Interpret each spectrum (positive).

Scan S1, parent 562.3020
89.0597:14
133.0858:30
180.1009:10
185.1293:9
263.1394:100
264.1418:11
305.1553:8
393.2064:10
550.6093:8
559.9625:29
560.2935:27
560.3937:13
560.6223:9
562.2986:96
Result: By mass alone: 133.0858 C6H13O3+, 89.0597 C4H9O2+. Often a marker: 133.0858 (polyethylene glycol unit); isomers are possible. RT = 4.1 min

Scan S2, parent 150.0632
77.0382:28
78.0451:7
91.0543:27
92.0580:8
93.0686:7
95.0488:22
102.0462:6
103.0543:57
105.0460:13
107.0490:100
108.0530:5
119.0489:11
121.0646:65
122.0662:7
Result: No confident match or formula. RT = 3.0 min

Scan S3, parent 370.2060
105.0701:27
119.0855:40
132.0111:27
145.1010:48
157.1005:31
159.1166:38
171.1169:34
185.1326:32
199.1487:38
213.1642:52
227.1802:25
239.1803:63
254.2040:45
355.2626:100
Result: By mass alone: 171.1169 C13H15+, 159.1166 C12H15+, 145.1010 C11H13+, 119.0855 C9H11+, 105.0701 C8H9+. RT = 5.2 min

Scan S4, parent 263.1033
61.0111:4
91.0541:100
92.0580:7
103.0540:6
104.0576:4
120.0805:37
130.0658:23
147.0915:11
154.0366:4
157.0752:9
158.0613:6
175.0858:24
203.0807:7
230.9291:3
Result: [M+H]+ of C13H14N2O4; a weak lead is O=C(O)CC1NC(=O)C(Cc2ccccc2)NC1=O or something close to it. (p = 0.69). RT = 2.1 min.
Peak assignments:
- m/z 91.0541 C7H7+
- m/z 103.0540 C8H7+
- m/z 120.0805 C8H10N+
- m/z 130.0658 C9H8N+
- m/z 147.0915 C9H11N2+
- m/z 157.0752 C10H9N2+
- m/z 175.0858 C10H11N2O+ loss of C3H4O3
- m/z 203.0807 C11H11N2O2+ loss of C2H4O2
Candidates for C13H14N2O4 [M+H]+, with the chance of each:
- O=C(O)CC1NC(=O)C(Cc2ccccc2)NC1=O, p=0.69
- 6-amino-3-benzyl-1,4-oxazocane-2,5,8-trione, NC1CC(=O)OC(=O)C(Cc2ccccc2)NC1=O, p=0.04
- something else, p=0.27

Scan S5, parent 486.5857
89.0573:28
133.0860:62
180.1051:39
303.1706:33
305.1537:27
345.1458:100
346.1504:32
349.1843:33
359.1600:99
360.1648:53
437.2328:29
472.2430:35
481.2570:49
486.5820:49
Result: By mass alone: 133.0860 C6H13O3+. Often a marker: 133.0860 (polyethylene glycol unit); isomers are possible. RT = 4.0 min

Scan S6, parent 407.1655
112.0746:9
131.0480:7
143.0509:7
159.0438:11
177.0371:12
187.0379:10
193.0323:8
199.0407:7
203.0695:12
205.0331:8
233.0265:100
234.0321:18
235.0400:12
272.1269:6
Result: Ion C20H27N2O5S+, likely [M+H]+ of C20H26N2O5S; structure open. Class: Carboxylic acids and derivatives. (p = 0.88). RT = 3.8 min.
Peak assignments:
- m/z 159.0438 C10H7O2+
- m/z 177.0371 C10H9OS+
- m/z 187.0379 C3H11N2O5S+
- m/z 193.0323 C10H9O2S+
- m/z 203.0695 C12H11O3+
- m/z 233.0265 C12H9O3S+

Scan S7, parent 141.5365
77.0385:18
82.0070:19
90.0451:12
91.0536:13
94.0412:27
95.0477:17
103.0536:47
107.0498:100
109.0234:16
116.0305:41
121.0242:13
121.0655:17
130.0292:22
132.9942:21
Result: No confident match or formula. RT = 2.9 min

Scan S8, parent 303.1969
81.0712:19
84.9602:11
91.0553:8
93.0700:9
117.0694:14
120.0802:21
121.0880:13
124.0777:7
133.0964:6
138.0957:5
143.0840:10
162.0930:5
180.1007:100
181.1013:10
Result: By mass alone: 117.0694 C9H9+, 93.0700 C7H9+. RT = 4.3 min

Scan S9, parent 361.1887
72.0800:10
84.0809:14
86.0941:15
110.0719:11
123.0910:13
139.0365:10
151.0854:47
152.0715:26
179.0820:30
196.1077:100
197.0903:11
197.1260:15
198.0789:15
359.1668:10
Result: By mass alone: 84.0809 C5H10N+. RT = 2.7 min

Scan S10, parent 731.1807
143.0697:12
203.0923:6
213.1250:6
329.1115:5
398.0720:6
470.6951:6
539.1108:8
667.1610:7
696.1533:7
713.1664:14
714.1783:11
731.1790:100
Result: Best ion formula, uncertain: C32H36NaO18+. (p = 0.50). RT = 2.6 min.
Peak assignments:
- m/z 143.0697 C7H11O3+
- m/z 203.0923 C9H15O5+
- m/z 213.1250 C13H18NaO+
- m/z 667.1610 C31H32NaO15+ loss of CH2O2 + H2O
- m/z 713.1664 C32H34NaO17+ loss of H2O
- m/z 714.1783 C32H35NaO17+•
- m/z 731.1790 precursor

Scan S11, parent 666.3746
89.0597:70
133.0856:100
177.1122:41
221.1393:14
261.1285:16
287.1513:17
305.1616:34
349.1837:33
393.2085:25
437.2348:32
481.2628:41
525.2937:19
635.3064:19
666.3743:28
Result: By mass alone: 133.0856 C6H13O3+, 89.0597 C4H9O2+. Often a marker: 133.0856 (polyethylene glycol unit), 89.0597 (polyethylene glycol unit); isomers are possible. RT = 3.9 min

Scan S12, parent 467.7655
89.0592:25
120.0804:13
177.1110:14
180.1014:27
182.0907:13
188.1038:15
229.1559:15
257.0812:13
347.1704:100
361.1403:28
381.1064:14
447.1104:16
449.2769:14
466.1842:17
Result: By mass alone: 120.0804 C8H10N+, 89.0592 C4H9O2+. Often a marker: 89.0592 (polyethylene glycol unit); isomers are possible. RT = 3.8 min

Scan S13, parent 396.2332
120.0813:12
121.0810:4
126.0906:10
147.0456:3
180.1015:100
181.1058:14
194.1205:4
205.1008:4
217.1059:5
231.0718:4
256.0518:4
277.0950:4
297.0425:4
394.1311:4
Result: Ion C20H34N3O3S+, likely [M+H]+ of C20H33N3O3S; structure open. (p = 0.84). RT = 3.8 min.
Peak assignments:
- m/z 120.0813 C8H10N+
- m/z 126.0906 C7H12NO+
- m/z 180.1015 C10H14NO2+
- m/z 194.1205 C8H20NO2S+

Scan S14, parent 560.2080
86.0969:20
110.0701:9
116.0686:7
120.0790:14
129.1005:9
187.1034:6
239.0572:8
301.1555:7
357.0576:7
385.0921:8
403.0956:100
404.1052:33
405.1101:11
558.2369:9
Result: By mass alone: 86.0969 C5H12N+. Often a marker: 86.0969 (leucine or isoleucine immonium); isomers are possible. RT = 3.3 min

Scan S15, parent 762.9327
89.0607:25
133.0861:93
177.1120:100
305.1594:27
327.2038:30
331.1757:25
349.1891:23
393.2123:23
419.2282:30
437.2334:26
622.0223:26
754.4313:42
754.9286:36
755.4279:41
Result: By mass alone: 133.0861 C6H13O3+. Often a marker: 133.0861 (polyethylene glycol unit); isomers are possible. RT = 4.1 min

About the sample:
Sample origin: Homo sapiens
Instrument: maXis
Study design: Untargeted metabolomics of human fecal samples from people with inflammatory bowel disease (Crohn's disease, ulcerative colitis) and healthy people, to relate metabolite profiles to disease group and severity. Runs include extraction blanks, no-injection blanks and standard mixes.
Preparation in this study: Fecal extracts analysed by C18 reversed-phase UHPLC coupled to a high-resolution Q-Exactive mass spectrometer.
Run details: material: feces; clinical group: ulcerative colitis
Study: IBD Severity Part 2 Human Samples
Keywords: Human, IBD, Fecal, Serum
